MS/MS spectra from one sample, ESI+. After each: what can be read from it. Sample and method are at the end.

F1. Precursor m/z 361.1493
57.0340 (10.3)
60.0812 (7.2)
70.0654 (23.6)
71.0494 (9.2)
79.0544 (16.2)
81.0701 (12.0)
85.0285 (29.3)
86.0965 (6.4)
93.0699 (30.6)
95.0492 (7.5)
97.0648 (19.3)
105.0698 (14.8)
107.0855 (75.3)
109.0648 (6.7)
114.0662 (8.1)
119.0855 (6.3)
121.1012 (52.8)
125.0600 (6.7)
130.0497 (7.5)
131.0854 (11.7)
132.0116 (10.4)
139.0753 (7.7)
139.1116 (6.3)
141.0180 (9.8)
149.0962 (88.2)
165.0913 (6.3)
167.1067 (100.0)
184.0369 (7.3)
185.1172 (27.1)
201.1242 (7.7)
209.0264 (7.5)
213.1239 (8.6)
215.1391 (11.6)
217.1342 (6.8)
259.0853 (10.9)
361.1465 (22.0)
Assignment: Neutral losses: C6H8O6 to 185.1172. Low-mass fragments fit 165.0913 C10H13O2+, 149.0962 C10H13O+, 139.1116 C9H15O+, 131.0854 C10H11+, 130.0497 C5H8NO3+, 125.0600 C7H9O2+, 121.1012 C9H13+, 119.0855 C9H11+, 114.0662 C4H8N3O+, 109.0648 C7H9O+, 107.0855 C8H11+, 105.0698 C8H9+, 97.0648 C6H9O+, 95.0492 C6H7O+, 93.0699 C7H9+, 86.0965 C5H12N+, 85.0285 C4H5O2+, 81.0701 C6H9+, 79.0544 C6H7+, 71.0494 C4H7O+, 70.0654 C4H8N+, 60.0812 C3H10N+, 57.0340 C3H5O+. RT 2.4 min.

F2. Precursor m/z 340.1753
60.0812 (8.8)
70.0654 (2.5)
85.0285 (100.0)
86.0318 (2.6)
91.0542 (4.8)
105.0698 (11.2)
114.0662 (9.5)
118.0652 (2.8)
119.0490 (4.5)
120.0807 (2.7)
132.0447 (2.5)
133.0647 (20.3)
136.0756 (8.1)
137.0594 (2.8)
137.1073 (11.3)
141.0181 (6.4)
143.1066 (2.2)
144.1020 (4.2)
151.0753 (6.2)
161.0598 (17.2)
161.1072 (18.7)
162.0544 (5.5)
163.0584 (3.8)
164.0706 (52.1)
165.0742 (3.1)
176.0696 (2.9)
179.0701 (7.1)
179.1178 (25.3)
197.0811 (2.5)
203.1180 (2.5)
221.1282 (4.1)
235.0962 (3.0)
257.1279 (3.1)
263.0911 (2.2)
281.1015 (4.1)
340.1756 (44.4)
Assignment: C17H26NO6+; most likely C17H25NO6 as [M+H]+. No structure assigned. RT 2.4 min.
Peak assignments: 340.1756 = C17H26NO6+ (precursor); 281.1015 = C14H17O6+ (loss of C3H9N); 179.0701 = C10H11O3+; 164.0706 = C9H10NO2+; 162.0544 = C9H8NO2+; 161.0598 = C10H9O2+; 151.0753 = C9H11O2+; 144.1020 = C7H14NO2+; 141.0181 = C6H5O4+; 136.0756 = C8H10NO+; 133.0647 = C9H9O+; 119.0490 = C8H7O+; 105.0698 = C8H9+; 91.0542 = C7H7+; 85.0285 = C4H5O2+; 60.0812 = C3H10N+

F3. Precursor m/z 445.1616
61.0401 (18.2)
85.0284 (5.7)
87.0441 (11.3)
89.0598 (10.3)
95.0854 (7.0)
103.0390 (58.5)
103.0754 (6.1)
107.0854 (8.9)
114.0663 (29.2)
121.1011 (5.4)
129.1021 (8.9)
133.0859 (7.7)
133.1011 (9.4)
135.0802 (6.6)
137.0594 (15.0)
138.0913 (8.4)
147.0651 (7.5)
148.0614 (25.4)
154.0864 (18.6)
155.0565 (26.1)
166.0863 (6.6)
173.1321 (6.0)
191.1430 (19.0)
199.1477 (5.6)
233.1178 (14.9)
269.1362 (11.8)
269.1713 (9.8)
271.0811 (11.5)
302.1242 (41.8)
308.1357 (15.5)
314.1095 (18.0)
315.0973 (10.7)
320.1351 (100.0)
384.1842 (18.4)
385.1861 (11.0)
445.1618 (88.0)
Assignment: Tentatively CC(C)(CO)C(O)C(=O)NCCC(=O)NCCSC(=O)CC(O)CCC(=O)O (C17H30N2O8S, [M+Na]+). This ion alone may not settle the call. RT 2.4 min.
Peak assignments: 445.1618 = C17H30N2NaO8S+ (precursor); 320.1351 = C13H22NO8+; 315.0973 = C11H20N2NaO5S+; 308.1357 = C15H20N2O5+•; 302.1242 = C13H20NO7+; 271.0811 = C12H15O7+; 269.1362 = C12H22NaO5+; 233.1178 = C14H17O3+; 199.1477 = C15H19+; 191.1430 = C13H19O+; 173.1321 = C13H17+; 166.0863 = C9H12NO2+; 154.0864 = C8H12NO2+; 147.0651 = C6H11O4+; 138.0913 = C8H12NO+; 137.0594 = C8H9O2+; 135.0802 = C9H11O+; 133.1011 = C10H13+; 133.0859 = C6H13O3+; 129.1021 = C6H13N2O+; 121.1011 = C9H13+; 107.0854 = C8H11+; 103.0754 = C5H11O2+; 103.0390 = C4H7O3+; 95.0854 = C7H11+; 89.0598 = C4H9O2+; 87.0441 = C4H7O2+; 85.0284 = C4H5O2+

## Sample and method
Source: Homo sapiens
Acquired on: Q Exactive
Method: C18 RP-UHPLC, positive mode, Q Exactive
Material: urine
Dataset: IIN - Seed Urine Data
Keywords: Urine, Diabetes, Human
